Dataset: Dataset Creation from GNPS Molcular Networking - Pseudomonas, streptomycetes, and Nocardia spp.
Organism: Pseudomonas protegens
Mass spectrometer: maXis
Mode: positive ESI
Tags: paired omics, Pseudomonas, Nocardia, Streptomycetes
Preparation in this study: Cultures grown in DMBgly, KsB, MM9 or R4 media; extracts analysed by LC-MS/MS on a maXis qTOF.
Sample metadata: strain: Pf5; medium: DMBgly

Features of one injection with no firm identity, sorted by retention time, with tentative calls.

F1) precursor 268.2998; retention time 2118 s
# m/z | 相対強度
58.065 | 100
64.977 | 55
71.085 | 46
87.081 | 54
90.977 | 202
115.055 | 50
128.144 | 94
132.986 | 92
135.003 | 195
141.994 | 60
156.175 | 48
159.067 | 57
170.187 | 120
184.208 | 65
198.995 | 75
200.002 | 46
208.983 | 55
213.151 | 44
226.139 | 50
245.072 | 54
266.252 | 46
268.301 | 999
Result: Tentative composition C18H38N+.

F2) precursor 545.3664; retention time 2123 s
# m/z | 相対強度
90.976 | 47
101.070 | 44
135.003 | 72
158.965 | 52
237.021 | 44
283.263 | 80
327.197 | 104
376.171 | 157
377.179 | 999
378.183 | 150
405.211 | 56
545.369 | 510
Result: Tentative composition C28H58NaO4S2+.
Peak assignments: m/z 545.369 C28H58NaO4S2+ (precursor); m/z 405.211 C18H38NaO4S2+; m/z 377.179 C16H34NaO4S2+; m/z 327.197 C16H32NaO3S+; m/z 283.263 C18H35O2+

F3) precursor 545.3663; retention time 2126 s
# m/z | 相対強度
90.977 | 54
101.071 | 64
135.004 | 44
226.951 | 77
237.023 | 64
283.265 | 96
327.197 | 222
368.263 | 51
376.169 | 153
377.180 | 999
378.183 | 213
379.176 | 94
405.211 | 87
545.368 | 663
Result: Tentative composition C28H58NaO4S2+.
Peak assignments: m/z 545.368 C28H58NaO4S2+ (precursor); m/z 405.211 C18H38NaO4S2+; m/z 377.180 C16H34NaO4S2+; m/z 327.197 C16H32NaO3S+; m/z 283.265 C18H35O2+; m/z 237.023 C6H14NaO4S2+

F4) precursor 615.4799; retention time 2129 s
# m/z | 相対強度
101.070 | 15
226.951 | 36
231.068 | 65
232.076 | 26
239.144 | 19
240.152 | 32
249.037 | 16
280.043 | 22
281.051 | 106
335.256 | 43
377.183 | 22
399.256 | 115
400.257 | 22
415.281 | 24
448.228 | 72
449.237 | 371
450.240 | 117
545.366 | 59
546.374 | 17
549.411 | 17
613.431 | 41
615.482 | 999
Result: Tentative composition C33H68NaO8+. Another ion of the same compound would help confirm this.

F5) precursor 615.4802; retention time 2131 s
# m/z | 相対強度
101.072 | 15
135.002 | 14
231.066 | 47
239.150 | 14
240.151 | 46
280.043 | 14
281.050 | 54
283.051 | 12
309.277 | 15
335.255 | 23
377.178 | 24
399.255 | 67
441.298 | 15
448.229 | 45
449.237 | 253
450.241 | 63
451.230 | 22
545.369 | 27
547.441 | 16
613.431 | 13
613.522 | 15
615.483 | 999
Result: Composition C33H68NaO8+; not identified further. Another ion of the same compound would help confirm this.

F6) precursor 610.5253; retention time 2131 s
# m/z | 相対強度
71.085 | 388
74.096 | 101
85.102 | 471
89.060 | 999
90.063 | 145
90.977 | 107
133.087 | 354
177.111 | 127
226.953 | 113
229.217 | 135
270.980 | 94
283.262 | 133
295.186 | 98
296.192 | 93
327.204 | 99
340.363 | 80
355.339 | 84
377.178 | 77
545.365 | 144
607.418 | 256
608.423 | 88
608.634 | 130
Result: Tentative composition C33H72NO8+. The call may need more than this one scan.
Peak assignments: m/z 229.217 C14H29O2+; m/z 85.102 C6H13+; m/z 71.085 C5H11+
Possible structures for C33H68O8 [M+NH4]+ (probability): 11% CCCCCCCCCCCCOCC(C)OCC(C)OCC(C)OCC(C)OCC(C)OCC(C)OCC(C)O (in silico); 89% not listed

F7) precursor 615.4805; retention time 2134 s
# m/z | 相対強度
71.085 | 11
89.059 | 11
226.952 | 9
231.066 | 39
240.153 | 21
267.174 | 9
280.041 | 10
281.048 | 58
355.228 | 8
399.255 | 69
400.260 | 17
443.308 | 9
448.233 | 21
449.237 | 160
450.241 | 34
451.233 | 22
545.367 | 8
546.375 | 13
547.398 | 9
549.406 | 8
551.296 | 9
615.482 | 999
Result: Composition C33H68NaO8+; not identified further. Another ion of the same compound would help confirm this.

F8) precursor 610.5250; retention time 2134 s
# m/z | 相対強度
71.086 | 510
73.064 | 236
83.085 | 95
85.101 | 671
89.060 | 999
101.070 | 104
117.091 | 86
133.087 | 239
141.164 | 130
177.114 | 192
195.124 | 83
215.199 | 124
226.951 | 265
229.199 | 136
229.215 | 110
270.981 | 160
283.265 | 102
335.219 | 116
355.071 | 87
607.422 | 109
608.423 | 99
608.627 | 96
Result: Ion C33H72NO8+, likely [M+NH4]+ of C33H68O8; structure open.
Peak assignments: m/z 195.124 C8H19O5+; m/z 141.164 C10H21+; m/z 117.091 C6H13O2+; m/z 85.101 C6H13+; m/z 83.085 C6H11+; m/z 73.064 C4H9O+; m/z 71.086 C5H11+
Possible structures for C33H68O8 [M+NH4]+ (probability): 12% CCCCCCCCCCOCCOCCOCCOCCOCCOCCOCCOCCCCCCCCC (in silico); 88% not listed

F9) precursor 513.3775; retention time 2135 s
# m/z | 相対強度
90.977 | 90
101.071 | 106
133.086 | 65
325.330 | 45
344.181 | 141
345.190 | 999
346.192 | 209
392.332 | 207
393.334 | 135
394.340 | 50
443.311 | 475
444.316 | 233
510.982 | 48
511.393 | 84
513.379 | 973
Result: Low-mass fragments fit 133.086 C6H13O3+, 101.071 C4H9N2O+.

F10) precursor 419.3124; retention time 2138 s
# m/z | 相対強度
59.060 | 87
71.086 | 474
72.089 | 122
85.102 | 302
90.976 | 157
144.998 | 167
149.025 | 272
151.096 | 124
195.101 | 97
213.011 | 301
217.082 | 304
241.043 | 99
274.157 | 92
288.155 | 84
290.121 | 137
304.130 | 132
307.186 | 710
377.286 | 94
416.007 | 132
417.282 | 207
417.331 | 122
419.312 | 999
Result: Tentative composition C24H44NaO4+. This scan alone may not settle the call.

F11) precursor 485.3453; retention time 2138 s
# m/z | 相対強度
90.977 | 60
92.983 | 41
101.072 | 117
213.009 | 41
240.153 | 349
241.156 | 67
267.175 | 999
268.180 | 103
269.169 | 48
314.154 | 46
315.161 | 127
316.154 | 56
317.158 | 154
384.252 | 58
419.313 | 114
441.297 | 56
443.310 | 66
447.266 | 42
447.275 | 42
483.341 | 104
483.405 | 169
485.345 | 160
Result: Ion C26H54NaO2S2+, likely [M+Na]+ of C26H54O2S2; structure open.
Peak assignments: m/z 485.345 C26H54NaO2S2+ (precursor); m/z 317.158 C14H30NaO2S2+; m/z 267.175 C14H28NaOS+; m/z 92.983 C2H5S2+
Possible structures for C26H54O2S2 [M+Na]+ (probability): 18% CCCCCCCCCCCCS(=O)CCS(=O)CCCCCCCCCCCC (in silico); 82% not listed

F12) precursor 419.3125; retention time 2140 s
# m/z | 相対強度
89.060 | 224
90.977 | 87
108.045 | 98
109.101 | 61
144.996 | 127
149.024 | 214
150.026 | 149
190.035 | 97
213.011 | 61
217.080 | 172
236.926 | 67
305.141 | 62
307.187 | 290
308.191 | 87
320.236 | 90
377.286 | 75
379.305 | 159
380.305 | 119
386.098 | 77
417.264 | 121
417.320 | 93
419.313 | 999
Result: Tentative composition C24H44NaO4+.

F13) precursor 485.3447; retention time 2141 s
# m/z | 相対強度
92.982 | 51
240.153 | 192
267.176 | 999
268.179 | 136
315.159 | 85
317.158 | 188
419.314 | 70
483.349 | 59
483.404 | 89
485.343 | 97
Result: Ion C26H54NaO2S2+, likely [M+Na]+ of C26H54O2S2; structure open.
Peak assignments: m/z 485.343 C26H54NaO2S2+ (precursor); m/z 317.158 C14H30NaO2S2+; m/z 267.176 C14H28NaOS+; m/z 92.982 C2H5S2+
Possible structures for C26H54O2S2 [M+Na]+ (probability): 18% CCCCCCCCCCCCS(=O)CCS(=O)CCCCCCCCCCCC (in silico); 82% not listed

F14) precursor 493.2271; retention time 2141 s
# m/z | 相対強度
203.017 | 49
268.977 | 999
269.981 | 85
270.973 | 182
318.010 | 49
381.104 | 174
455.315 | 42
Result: Candidate ion formulas, none certain: C22H37O12+, score 0.48.

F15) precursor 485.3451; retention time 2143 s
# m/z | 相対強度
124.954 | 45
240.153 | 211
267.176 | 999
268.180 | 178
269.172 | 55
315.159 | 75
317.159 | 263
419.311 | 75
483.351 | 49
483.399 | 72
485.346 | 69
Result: Ion C26H54NaO2S2+, likely [M+Na]+ of C26H54O2S2; structure open.
Peak assignments: m/z 485.346 C26H54NaO2S2+ (precursor); m/z 317.159 C14H30NaO2S2+; m/z 267.176 C14H28NaOS+
Possible structures for C26H54O2S2 [M+Na]+ (probability): 18% CCCCCCCCCCCCS(=O)CCS(=O)CCCCCCCCCCCC (in silico); 82% not listed

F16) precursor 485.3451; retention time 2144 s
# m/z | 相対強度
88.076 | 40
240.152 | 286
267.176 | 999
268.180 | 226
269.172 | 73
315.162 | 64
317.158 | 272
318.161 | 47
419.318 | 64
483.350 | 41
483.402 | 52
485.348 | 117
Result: Ion C26H54NaO2S2+, likely [M+Na]+ of C26H54O2S2; structure open.
Peak assignments: m/z 485.348 C26H54NaO2S2+ (precursor); m/z 317.158 C14H30NaO2S2+; m/z 267.176 C14H28NaOS+
Possible structures for C26H54O2S2 [M+Na]+ (probability): 18% CCCCCCCCCCCCS(=O)CCS(=O)CCCCCCCCCCCC (in silico); 82% not listed

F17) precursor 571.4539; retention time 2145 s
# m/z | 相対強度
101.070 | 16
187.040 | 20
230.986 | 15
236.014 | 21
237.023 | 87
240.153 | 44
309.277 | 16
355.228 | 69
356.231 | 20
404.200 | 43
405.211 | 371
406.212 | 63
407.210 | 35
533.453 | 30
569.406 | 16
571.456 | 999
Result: Composition C31H64NaO7+; not identified further. Another ion of the same compound would help confirm this.

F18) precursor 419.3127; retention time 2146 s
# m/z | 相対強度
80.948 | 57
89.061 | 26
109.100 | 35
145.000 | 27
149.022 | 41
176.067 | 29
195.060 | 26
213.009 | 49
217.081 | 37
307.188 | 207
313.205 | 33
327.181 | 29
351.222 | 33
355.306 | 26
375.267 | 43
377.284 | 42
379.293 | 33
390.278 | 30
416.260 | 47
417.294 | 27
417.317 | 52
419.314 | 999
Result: Tentative composition C24H44NaO4+.

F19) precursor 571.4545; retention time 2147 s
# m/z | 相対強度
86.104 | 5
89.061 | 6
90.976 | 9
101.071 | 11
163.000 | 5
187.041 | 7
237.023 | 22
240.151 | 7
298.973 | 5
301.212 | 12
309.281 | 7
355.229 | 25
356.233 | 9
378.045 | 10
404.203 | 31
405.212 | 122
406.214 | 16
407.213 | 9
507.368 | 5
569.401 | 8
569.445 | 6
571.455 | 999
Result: Composition C31H64NaO7+; not identified further. Another ion of the same compound would help confirm this.

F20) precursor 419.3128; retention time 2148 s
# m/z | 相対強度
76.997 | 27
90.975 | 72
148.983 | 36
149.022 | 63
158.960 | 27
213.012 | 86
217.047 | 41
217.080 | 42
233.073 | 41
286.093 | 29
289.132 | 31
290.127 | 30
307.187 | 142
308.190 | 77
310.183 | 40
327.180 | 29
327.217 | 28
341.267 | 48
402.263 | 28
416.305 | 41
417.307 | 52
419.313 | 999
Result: Tentative composition C24H44NaO4+.

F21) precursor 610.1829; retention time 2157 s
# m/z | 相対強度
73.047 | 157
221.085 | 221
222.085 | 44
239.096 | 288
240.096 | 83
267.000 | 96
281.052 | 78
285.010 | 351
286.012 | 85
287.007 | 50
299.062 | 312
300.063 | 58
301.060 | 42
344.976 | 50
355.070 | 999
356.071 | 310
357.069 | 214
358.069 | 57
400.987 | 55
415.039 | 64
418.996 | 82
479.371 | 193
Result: Likely siloxane background ion.

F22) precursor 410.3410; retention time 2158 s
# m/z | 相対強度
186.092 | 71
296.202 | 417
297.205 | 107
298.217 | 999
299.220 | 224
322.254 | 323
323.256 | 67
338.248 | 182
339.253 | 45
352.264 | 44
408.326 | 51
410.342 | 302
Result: Tentative composition C28H44NO+.
Peak assignments: m/z 410.342 C28H44NO+ (precursor); m/z 352.264 C24H34NO+; m/z 338.248 C23H32NO+; m/z 322.254 C23H32N+; m/z 298.217 C20H28NO+; m/z 296.202 C20H26NO+; m/z 186.092 C12H12NO+
